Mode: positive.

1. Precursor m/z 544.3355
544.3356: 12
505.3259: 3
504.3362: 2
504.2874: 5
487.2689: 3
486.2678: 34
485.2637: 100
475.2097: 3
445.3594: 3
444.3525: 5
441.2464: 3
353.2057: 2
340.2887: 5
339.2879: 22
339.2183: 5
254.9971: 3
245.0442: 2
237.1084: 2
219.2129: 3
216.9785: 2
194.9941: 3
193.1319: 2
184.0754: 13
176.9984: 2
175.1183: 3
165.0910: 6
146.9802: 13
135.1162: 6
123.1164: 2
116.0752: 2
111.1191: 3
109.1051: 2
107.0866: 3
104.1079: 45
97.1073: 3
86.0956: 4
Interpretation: C26H52NNaO7P+; most likely C26H52NO7P as [M+Na]+. No structure assigned. Likely class: Glycerophospholipids. Confidence 0.95. Retention 460 s.
Peak assignments: m/z 86.0956 C5H12N+ | m/z 135.1162 C10H15+ | m/z 165.0910 C10H13O2+ | m/z 184.0754 C12H10NO+ | m/z 485.2637 C23H43NaO7P+ (C3H9N lost) | m/z 544.3356 precursor

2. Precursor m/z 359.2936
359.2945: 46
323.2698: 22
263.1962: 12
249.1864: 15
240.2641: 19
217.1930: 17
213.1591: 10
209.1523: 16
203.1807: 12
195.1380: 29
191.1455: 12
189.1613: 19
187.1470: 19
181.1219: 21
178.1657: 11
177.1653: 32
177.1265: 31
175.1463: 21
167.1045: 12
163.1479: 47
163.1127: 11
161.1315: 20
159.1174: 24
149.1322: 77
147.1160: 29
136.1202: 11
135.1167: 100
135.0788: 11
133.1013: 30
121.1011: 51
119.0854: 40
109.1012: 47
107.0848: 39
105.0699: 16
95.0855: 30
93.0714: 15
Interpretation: [M+H-H2O]+ of C24H40O3; best candidate, uncertain: Lithocholic acid, CC(CCC(=O)O)C1CCC2C3CCC4CC(O)CCC4(C)C3CCC12C. Confidence 0.58. Retention 529 s.
Peak assignments: m/z 95.0855 C7H11+ | m/z 105.0699 C8H9+ | m/z 107.0848 C8H11+ | m/z 109.1012 C8H13+ | m/z 119.0854 C9H11+ | m/z 121.1011 C9H13+ | m/z 133.1013 C10H13+ | m/z 135.1167 C10H15+ | m/z 147.1160 C11H15+ | m/z 149.1322 C11H17+ | m/z 161.1315 C12H17+ (C12H22O2 lost) | m/z 163.1479 C12H19+ (C12H20O2 lost) | m/z 177.1265 C12H17O+ (C12H22O lost) | m/z 181.1219 C11H17O2+ (C13H22 lost) | m/z 187.1470 C14H19+ (C10H20O2 lost) | m/z 195.1380 C12H19O2+ (C12H20 lost) | m/z 209.1523 C13H21O2+ (C11H18 lost) | m/z 359.2945 precursor
Structure candidates for C24H40O3 [M+H-H2O]+, most likely first: 58% Lithocholic acid, CC(CCC(=O)O)C1CCC2C3CCC4CC(O)CCC4(C)C3CCC12C | 4% CC(CCC(=O)O)C1CCC2C3CCC4CCCC(O)C4(C)C3CCC12C | 3% 7alpha-Hydroxy-5beta-cholan-24-oic Acid, CC(CCC(=O)O)C1CCC2C3C(O)CC4CCCCC4(C)C3CCC12C | 35% other

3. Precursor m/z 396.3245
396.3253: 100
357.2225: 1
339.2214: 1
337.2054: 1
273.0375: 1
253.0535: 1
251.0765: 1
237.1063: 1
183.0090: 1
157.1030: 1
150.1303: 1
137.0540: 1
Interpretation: Best ion formula, uncertain: C27H42NO+. A better scan would help confirm this. Retention 270 s.

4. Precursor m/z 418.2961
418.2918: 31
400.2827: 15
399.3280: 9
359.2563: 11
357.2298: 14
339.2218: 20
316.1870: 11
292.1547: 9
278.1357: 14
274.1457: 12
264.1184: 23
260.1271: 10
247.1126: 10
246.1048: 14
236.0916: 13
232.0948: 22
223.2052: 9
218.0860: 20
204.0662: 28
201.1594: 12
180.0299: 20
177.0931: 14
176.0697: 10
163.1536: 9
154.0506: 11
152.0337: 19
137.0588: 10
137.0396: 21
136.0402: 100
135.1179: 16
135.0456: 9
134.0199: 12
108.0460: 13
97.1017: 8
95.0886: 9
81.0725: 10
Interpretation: Composition C25H40NO4+; not identified further. A better scan would help confirm this. Retention 540 s.

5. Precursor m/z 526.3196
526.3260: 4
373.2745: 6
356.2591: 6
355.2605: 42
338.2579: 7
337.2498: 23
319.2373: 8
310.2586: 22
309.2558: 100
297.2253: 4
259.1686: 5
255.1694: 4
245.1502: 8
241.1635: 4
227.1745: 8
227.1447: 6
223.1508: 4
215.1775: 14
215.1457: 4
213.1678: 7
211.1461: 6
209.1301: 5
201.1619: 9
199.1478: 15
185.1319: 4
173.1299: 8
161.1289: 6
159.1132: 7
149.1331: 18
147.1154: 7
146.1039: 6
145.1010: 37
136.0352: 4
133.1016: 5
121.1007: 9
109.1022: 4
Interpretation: Small ions: 149.1331 C11H17+, 145.1010 C11H13+, 121.1007 C9H13+. No formula scored well. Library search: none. Retention 394 s.

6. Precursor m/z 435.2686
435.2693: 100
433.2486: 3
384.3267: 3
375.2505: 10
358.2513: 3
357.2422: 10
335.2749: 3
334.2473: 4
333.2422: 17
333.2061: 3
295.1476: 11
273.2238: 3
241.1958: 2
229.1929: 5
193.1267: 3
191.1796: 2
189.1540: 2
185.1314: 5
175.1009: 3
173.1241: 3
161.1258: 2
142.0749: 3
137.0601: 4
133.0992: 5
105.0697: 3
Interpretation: Best ion formula, uncertain: C23H40NaO6+. A better scan would help confirm this. Confidence 0.75. Retention 395 s.
Peak assignments: m/z 105.0697 C8H9+ | m/z 137.0601 C8H9O2+ | m/z 185.1314 C14H17+ | m/z 191.1796 C14H23+ | m/z 333.2061 C20H29O4+ (C3H11NaO2 lost) | m/z 333.2422 C21H33O3+ (C2H7NaO3 lost) | m/z 357.2422 C23H33O3+ (H7NaO3 lost) | m/z 358.2513 C23H34O3+• | m/z 375.2505 C21H36NaO4+ (C2H4O2 lost) | m/z 435.2693 precursor

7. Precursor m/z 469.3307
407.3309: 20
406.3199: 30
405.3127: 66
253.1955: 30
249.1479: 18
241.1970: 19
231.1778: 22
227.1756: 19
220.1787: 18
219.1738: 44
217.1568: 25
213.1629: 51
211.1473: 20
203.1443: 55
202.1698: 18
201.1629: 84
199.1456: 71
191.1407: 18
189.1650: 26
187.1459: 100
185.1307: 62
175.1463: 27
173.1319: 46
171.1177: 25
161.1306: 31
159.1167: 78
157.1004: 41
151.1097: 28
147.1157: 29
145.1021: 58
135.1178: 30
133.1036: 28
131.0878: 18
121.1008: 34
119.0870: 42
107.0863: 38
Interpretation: Composition C30H45O4+; not identified further. Retention 280 s.

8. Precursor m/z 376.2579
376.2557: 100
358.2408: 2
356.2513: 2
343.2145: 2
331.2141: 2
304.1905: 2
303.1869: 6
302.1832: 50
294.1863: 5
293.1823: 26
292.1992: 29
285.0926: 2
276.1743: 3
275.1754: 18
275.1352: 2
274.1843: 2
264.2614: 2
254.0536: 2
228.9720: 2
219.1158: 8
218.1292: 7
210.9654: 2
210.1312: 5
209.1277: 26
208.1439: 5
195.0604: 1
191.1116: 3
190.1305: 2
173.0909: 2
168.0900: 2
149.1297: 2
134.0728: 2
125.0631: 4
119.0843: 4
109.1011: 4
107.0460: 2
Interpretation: Small ions: 119.0843 C9H11+, 109.1011 C8H13+. No formula scored well. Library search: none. Retention 355 s.

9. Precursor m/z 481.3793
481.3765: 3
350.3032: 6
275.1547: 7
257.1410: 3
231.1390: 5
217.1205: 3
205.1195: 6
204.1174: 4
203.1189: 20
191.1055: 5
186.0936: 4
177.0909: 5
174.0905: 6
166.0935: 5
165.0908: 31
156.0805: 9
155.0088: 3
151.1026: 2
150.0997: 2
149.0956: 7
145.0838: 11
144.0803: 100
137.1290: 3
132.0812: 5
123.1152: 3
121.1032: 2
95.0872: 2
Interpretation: Best ion formula, uncertain: C29H51O5+. What was isolated is the M+2 isotope of that ion. Retention 496 s.

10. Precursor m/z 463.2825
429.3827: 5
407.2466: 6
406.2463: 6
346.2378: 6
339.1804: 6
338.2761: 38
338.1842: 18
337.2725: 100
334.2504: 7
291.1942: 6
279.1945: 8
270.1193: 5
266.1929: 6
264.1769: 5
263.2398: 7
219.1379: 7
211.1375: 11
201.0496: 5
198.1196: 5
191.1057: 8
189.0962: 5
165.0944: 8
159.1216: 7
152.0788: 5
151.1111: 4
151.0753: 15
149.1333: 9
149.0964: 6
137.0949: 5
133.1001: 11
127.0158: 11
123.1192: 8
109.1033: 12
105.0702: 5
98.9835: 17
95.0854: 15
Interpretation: [M+H]+ of C23H43O7P; probably CCCCCC=CCC=CCCCCCCCC(=O)OCC(O)COP(=O)(O)OCC or a near isomer. Likely class: Glycerophospholipids. Confidence 0.73. Retention 513 s.
Peak assignments: m/z 95.0854 C7H11+ | m/z 98.9835 H4O4P+ | m/z 105.0702 C8H9+ | m/z 127.0158 C2H8O4P+ | m/z 133.1001 C10H13+ | m/z 137.0949 C9H13O+ | m/z 149.0964 C10H13O+ | m/z 151.0753 C9H11O2+ | m/z 151.1111 C10H15O+ | m/z 191.1057 C12H15O2+ | m/z 219.1379 C14H19O2+ | m/z 279.1945 C17H27O3+ (C6H17O4P lost) | m/z 337.2725 C21H37O3+ (C2H7O4P lost)
Structure candidates for C23H43O7P [M+H]+, most likely first: 73% CCCCCC=CCC=CCCCCCCCC(=O)OCC(O)COP(=O)(O)OCC | 27% other

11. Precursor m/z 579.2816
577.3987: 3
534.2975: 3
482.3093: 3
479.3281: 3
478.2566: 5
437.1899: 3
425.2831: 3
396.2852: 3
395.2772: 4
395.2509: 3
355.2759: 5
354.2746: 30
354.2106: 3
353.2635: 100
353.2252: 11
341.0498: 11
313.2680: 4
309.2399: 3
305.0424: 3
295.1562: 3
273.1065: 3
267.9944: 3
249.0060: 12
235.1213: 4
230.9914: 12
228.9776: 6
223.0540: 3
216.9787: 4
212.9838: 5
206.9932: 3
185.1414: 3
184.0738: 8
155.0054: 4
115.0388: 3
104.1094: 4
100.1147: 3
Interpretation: Tentatively the lipid SQMG 16:0 (C25H48O11S, [M+Na]+). Confidence 0.58. Retention 440 s.
Peak assignments: m/z 216.9787 C7H5O6S+ | m/z 249.0060 C8H9O7S+ | m/z 341.0498 C9H18NaO10S+ | m/z 353.2635 C19H38NaO4+

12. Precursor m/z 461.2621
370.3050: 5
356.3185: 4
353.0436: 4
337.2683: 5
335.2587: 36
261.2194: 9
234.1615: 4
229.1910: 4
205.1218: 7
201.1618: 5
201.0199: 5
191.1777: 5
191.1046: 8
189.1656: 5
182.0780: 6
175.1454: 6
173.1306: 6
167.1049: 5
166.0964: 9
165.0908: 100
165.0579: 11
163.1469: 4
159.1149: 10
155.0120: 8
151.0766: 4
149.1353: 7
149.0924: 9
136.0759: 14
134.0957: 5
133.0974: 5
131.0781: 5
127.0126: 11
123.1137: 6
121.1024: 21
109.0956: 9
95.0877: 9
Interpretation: Small ions: 136.0759 C8H10NO+, 134.0957 C9H12N+. No formula scored well. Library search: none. Retention 466 s.

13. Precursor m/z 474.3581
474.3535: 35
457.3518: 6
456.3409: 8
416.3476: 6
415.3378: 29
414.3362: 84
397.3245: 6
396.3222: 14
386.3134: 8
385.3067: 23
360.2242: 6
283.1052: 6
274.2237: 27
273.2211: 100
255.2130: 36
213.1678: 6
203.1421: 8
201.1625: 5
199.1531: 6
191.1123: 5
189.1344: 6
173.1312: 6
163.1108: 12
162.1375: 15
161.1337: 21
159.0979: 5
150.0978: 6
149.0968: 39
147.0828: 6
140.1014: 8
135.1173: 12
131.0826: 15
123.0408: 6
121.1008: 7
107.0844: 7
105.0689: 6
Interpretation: Composition C29H48NO4+; not identified further. Likely class: Steroids and steroid derivatives. A better scan would help confirm this. Confidence 0.98. Retention 284 s.
Peak assignments: m/z 105.0689 C8H9+ | m/z 107.0844 C8H11+ | m/z 121.1008 C9H13+ | m/z 135.1173 C10H15+ | m/z 163.1108 C11H15O+ | m/z 173.1312 C13H17+ | m/z 201.1625 C15H21+ | m/z 203.1421 C14H19O+ | m/z 273.2211 C19H29O+ | m/z 414.3362 C27H44NO2+ (C2H4O2 lost)

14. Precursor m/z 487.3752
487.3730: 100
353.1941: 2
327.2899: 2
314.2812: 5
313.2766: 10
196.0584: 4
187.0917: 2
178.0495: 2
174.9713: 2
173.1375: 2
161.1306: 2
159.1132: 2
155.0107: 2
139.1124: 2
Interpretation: Best ion formula, uncertain: C29H52NaO4+. Another ion of the same compound would help confirm this. Retention 456 s.

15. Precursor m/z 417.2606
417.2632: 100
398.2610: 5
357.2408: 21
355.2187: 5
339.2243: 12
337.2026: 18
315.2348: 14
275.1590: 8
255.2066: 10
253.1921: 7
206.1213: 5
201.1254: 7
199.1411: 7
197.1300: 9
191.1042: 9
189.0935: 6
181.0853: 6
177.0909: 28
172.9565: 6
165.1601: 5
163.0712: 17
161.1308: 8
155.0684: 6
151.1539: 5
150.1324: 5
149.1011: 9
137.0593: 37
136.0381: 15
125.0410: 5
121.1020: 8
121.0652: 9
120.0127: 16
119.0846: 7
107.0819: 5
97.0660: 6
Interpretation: Neutral losses: C2H4O2 to 357.2408, C6H10O5 to 255.2066. Small ions: 121.0652 C8H9O+, 119.0846 C9H11+. No formula scored well. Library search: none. Retention 496 s.

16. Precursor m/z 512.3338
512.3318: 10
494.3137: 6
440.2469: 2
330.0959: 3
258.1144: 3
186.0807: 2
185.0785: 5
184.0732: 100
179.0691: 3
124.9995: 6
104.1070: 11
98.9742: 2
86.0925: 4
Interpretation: Tentatively the lipid LPC 16:0;O (C24H50NO8P, [M+H]+). Confidence 0.95. Retention 286 s.
Peak assignments: m/z 104.1070 C5H14NO+ | m/z 124.9995 C2H6O4P+ | m/z 184.0732 C5H15NO4P+ | m/z 512.3318 precursor

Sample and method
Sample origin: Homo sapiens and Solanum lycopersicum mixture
Acquired on: maXis
Material: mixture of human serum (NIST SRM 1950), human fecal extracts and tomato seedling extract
Serum percent: 20
Extract: 70/30 methanol/water, SPE Oasis HLB
Title: Gradient benchmark dataset for ordination methods (q-TOF data only)
